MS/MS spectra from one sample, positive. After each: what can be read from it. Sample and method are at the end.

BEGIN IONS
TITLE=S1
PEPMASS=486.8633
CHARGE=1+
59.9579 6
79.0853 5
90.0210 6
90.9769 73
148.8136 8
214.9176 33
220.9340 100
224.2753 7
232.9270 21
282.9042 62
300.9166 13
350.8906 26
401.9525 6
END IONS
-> Reads as inorganic or metal-containing ion. Retention time: 1.2 min.

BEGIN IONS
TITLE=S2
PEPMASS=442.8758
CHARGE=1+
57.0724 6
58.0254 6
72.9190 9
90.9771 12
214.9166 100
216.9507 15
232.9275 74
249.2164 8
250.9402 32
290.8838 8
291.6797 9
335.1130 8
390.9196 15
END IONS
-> Reads as inorganic or metal-containing ion. Retention time: 1.3 min.

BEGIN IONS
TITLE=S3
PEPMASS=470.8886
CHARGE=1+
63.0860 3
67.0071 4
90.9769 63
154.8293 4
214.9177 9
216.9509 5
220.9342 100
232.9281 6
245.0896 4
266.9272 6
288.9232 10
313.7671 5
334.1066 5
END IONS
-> Reads as inorganic or metal-containing ion. Retention time: 1.3 min.

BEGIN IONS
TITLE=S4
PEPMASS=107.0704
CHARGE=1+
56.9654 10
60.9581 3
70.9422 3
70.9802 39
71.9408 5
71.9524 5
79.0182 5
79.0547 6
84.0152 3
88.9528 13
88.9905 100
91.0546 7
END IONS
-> Ion formula probably C4H11O3+. This ion alone may not settle the call. Some main peaks are unassigned, so the spectrum may be mixed. Retention time: 1.3 min.

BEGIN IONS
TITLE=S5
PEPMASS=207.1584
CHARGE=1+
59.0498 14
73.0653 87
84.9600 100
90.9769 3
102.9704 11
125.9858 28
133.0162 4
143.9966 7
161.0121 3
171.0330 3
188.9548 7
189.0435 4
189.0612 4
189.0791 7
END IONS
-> C10H23O4+; most likely C10H22O4 as [M+H]+. No structure assigned. Some main peaks are unassigned, so the spectrum may be mixed. Retention time: 1.3 min.

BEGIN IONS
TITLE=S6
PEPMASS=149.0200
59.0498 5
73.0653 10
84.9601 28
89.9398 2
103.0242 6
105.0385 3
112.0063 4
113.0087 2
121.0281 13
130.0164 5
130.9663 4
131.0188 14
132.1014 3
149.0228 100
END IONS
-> No annotation. Retention time: 1.3 min.

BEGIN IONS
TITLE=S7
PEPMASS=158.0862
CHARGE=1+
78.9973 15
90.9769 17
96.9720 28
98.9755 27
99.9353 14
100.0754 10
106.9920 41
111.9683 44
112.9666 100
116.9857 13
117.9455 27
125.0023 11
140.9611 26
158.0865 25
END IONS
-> Ion formula probably C6H14NaO3+. What was isolated is the M+1 isotope of that ion. Retention time: 1.3 min.

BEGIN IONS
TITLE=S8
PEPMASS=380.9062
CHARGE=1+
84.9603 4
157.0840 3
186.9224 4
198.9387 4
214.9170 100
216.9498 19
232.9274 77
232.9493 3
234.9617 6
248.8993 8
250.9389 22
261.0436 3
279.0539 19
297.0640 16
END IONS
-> Reads as inorganic or metal-containing ion. Retention time: 1.3 min.

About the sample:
The study covers: Bacteria, Fungi
Mass spectrometer: Q Exactive Plus
Setting: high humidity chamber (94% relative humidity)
Material: building material coupon swab
Data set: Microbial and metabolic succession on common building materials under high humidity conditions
Keywords: metabolomics, built environment
MassIVE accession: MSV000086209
